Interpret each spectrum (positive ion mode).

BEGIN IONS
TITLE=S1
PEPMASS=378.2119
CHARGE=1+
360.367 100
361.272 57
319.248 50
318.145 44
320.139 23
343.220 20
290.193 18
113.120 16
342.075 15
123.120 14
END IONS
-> Best ion formula, uncertain: C17H32NO8+. A better scan would help confirm this. RT = 1837 s

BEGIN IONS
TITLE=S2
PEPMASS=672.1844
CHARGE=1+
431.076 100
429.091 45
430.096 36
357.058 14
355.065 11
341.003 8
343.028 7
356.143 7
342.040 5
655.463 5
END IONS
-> Likely siloxane background ion. A better scan would help confirm this. RT = 1275 s

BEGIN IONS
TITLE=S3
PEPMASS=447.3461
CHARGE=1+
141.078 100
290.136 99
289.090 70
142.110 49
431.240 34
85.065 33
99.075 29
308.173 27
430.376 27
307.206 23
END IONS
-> Best ion formula, uncertain: C28H47O4+. Some main peaks are unassigned, so the spectrum may be mixed. RT = 1276 s

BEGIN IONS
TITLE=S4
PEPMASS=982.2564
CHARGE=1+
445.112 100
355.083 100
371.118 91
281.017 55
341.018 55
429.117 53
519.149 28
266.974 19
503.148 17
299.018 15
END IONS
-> Likely siloxane background ion. A better scan would help confirm this. RT = 1320 s

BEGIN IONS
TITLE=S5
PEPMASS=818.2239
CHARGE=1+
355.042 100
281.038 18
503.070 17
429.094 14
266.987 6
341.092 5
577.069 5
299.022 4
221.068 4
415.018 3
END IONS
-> Likely siloxane background ion. A better scan would help confirm this. RT = 1395 s

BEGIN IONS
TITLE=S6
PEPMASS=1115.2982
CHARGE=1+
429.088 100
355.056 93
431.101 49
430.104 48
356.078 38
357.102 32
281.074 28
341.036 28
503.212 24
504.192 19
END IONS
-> Likely siloxane background ion. A better scan would help confirm this. RT = 1521 s

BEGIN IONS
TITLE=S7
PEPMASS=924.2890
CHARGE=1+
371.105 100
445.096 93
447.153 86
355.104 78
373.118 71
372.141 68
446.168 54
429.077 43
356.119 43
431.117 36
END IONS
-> Likely siloxane background ion. A better scan would help confirm this. RT = 1338 s

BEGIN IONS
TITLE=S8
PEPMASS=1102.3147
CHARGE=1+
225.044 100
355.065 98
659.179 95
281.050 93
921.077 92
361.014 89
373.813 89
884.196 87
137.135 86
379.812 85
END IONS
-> Likely siloxane background ion. A better scan would help confirm this. RT = 1512 s

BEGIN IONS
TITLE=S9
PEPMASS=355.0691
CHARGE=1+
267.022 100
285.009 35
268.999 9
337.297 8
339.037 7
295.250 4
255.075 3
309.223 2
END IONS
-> Likely siloxane background ion. A better scan would help confirm this. RT = 1307 s

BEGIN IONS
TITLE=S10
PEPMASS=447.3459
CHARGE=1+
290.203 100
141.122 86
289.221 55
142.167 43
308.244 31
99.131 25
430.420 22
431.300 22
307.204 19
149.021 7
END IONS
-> Best ion formula, uncertain: C28H47O4+. Some main peaks are unassigned, so the spectrum may be mixed. RT = 1637 s

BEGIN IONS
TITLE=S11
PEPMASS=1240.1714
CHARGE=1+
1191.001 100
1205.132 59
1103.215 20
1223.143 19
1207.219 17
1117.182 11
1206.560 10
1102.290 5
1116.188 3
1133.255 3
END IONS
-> Mass differences fit NH3 to 1223.143, H2O + NH3 to 1205.132. RT = 1331 s

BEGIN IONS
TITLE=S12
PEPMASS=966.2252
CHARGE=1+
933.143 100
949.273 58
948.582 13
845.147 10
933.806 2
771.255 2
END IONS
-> Likely siloxane background ion. A better scan would help confirm this. RT = 1399 s

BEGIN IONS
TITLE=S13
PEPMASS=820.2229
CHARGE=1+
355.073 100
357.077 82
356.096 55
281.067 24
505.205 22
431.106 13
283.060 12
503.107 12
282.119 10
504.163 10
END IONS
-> Likely siloxane background ion. A better scan would help confirm this. RT = 1395 s

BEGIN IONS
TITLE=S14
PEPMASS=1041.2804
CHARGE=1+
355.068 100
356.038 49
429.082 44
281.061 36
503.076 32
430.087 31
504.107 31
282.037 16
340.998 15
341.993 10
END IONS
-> Likely siloxane background ion. A better scan would help confirm this. RT = 1495 s

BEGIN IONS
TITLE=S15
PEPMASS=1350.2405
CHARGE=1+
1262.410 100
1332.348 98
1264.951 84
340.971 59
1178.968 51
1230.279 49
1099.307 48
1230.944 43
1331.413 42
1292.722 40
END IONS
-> Not annotated. RT = 1474 s

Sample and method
Instrument: LTQ Velos ETD
Method: LC-MS/MS lipidomics positive mode
Run type: blank
Dataset: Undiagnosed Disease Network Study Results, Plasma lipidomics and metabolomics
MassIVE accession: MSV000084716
